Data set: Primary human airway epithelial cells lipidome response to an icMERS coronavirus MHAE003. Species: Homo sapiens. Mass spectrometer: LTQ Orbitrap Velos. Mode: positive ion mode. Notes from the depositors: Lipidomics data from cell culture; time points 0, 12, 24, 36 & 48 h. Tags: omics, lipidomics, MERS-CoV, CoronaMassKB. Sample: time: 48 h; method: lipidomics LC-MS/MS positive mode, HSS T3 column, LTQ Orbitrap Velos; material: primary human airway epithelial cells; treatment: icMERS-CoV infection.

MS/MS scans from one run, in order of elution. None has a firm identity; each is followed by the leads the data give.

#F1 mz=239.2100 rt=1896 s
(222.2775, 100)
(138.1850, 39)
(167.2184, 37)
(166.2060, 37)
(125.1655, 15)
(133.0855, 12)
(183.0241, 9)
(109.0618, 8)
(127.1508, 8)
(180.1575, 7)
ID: The ion is C14H27N2O+. A better scan would help confirm this. Much of the strong signal is not assigned to this ion.

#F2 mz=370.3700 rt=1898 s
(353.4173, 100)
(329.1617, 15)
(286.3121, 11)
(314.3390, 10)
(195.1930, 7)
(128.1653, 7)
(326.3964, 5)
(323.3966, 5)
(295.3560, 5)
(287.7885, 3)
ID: Best ion formula, uncertain: C23H48NO2+. A better scan would help confirm this. Much of the strong signal is not assigned to this ion.

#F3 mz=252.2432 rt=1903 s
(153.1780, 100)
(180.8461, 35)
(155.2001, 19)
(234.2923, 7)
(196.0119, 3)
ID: The ion is C15H30N3+. A better scan would help confirm this. Much of the strong signal is not assigned to this ion.
